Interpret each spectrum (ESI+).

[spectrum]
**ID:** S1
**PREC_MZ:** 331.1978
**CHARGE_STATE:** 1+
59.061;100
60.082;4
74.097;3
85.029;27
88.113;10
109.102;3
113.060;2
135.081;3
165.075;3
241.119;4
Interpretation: Fragments with one fitting formula: 88.113 C5H14N+, 85.029 C4H5O2+, 59.061 C2H7N2+. Often a marker: 85.029 (the acylcarnitine marker); isomers are possible. Tentative formulas, best first: C14H27N4O5+ (93% of fragment height). tR 109 s.

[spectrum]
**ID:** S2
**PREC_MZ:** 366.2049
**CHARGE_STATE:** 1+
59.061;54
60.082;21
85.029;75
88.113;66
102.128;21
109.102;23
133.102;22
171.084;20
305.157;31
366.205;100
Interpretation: Fragments with one fitting formula: 133.102 C10H13+, 109.102 C8H13+, 102.128 C6H16N+, 88.113 C5H14N+, 85.029 C4H5O2+, 60.082 C3H10N+, 59.061 C2H7N2+. Often a marker: 85.029 (the acylcarnitine marker); isomers are possible. tR 109 s.

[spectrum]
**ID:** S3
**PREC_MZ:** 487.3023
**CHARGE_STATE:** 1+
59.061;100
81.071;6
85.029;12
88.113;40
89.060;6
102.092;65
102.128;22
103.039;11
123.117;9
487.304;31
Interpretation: Ion formula probably C27H44NaO6+. This spectrum alone may not be enough to confirm it. Some main peaks are unassigned, so the spectrum may be mixed. tR 109 s.

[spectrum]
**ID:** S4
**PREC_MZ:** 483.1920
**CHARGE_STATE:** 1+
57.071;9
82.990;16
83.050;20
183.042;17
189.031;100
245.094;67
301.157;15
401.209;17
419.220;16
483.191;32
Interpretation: Likely metal adduct ion. Estimated probability 0.58. tR 110 s.

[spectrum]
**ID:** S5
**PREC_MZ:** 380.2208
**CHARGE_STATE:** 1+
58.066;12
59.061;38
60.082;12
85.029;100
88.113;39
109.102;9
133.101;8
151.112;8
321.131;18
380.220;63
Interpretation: Fragments with one fitting formula: 133.101 C10H13+, 109.102 C8H13+, 88.113 C5H14N+, 85.029 C4H5O2+, 60.082 C3H10N+, 59.061 C2H7N2+, 58.066 C3H8N+. Often a marker: 85.029 (the acylcarnitine marker); isomers are possible. tR 110 s.

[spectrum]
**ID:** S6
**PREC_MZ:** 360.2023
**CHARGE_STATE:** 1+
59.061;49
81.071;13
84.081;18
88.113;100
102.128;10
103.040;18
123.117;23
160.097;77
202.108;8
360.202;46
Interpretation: Ion formula probably C17H30NO7+. This spectrum alone may not be enough to confirm it. Estimated probability 0.63. tR 110 s.
Assigned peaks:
- 360.202: precursor
- 202.108: C9H16NO4+
- 160.097: C7H14NO3+
- 123.117: C9H15+
- 103.040: C4H7O3+
- 102.128: C6H16N+
- 88.113: C5H14N+
- 84.081: C5H10N+
- 81.071: C6H9+

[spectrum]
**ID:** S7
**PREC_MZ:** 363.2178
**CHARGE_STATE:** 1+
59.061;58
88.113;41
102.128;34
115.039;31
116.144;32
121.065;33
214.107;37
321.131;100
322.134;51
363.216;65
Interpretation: Ion formula probably C21H31O5+. Some main peaks are unassigned, so the spectrum may be mixed. tR 111 s.

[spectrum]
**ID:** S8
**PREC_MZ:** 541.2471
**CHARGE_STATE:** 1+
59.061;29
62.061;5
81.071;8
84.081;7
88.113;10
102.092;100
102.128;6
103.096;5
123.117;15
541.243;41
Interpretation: Fragments with one fitting formula: 123.117 C9H15+, 102.128 C6H16N+, 88.113 C5H14N+, 84.081 C5H10N+, 81.071 C6H9+, 59.061 C2H7N2+. tR 111 s.

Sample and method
Organism: Homo sapiens
Instrument: Q-Exactive
Preparation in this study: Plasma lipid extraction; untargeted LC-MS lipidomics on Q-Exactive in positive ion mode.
Clinical group: normal control
Material: plasma
Method: positive mode LC-MS, Q-Exactive
Title: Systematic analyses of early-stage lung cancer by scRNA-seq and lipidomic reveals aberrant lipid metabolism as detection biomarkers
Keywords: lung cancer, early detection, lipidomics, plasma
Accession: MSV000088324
